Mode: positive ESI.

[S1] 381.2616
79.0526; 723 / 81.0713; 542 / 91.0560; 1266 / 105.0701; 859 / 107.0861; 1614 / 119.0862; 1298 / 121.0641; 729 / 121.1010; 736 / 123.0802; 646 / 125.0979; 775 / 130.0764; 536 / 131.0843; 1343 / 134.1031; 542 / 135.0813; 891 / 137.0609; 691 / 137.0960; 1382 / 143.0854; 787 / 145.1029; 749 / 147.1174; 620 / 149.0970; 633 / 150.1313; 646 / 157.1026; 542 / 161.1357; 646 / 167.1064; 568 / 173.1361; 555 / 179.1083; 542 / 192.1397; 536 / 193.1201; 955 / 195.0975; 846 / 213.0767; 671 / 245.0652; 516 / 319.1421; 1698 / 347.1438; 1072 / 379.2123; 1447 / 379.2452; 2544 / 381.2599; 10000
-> Low-mass fragments fit 147.1174 C11H15+, 143.0854 C11H11+, 137.0960 C9H13O+, 119.0862 C9H11+, 107.0861 C8H11+, 105.0701 C8H9+. It comes off at 335 s.

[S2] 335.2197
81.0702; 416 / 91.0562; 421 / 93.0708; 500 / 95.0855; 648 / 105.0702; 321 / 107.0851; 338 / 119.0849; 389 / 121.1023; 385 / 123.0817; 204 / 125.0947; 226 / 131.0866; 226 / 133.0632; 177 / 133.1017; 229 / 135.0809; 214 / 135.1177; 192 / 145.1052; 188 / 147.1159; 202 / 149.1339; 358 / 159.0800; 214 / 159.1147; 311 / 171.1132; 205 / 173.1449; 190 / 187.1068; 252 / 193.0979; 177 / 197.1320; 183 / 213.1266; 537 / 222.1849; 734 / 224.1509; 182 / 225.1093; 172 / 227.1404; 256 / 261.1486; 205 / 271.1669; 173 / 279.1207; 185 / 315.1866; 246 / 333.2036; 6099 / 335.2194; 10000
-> Tentative composition C18H32NaO4+. It comes off at 336 s.

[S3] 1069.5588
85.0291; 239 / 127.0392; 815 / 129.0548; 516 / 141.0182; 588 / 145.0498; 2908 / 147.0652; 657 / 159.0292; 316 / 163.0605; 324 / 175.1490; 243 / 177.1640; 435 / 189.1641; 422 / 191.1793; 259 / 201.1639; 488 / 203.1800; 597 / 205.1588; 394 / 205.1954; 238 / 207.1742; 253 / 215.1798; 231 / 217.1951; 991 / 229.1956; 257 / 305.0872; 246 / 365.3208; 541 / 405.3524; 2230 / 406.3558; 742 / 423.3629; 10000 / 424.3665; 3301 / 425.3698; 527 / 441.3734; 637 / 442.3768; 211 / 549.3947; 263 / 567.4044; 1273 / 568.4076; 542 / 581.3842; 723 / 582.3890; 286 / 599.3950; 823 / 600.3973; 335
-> Likely Soyasaponin bg, CC1=C(O)C(=O)CC(OC2CC(C)(C)CC3C4=CCC5C6(C)CCC(OC7OC(C(=O)O)C(O)C(O)C7OC7OC(CO)C(O)C(O)C7OC7OC(C)C(O)C(O)C7O)C(C)(CO)C6CCC5(C)C4(C)CCC23C)O1 or a close isomer (C54H84O21, [M+H]+). It comes off at 336 s.
Fragment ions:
  m/z 127.0392 C6H7O3+
  m/z 129.0548 C6H9O3+
  m/z 141.0182 C6H5O4+
  m/z 145.0498 C6H9O4+
  m/z 147.0652 C6H11O4+
  m/z 177.1640 C13H21+
  m/z 189.1641 C14H21+
  m/z 201.1639 C15H21+
  m/z 203.1800 C15H23+
  m/z 217.1951 C16H25+
  m/z 365.3208 C27H41+
  m/z 405.3524 C30H45+
  m/z 423.3629 C30H47O+
  m/z 441.3734 C30H49O2+
  m/z 599.3950 C36H55O7+
Chance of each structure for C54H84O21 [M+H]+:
  72% Soyasaponin bg, CC1=C(O)C(=O)CC(OC2CC(C)(C)CC3C4=CCC5C6(C)CCC(OC7OC(C(=O)O)C(O)C(O)C7OC7OC(CO)C(O)C(O)C7OC7OC(C)C(O)C(O)C7O)C(C)(CO)C6CCC5(C)C4(C)CCC23C)O1
  28% other

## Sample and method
Species named by the depositors: Rhinoceros
Instrument: maXis
Preparation in this study: Serum extracted with methanol; C18 reversed-phase UHPLC on Bruker maXis Q-TOF, positive mode LC-MS/MS.
Title: SD Zoo - Rhino serum - 2020
Keywords: Rhino, serum metabolome
MassIVE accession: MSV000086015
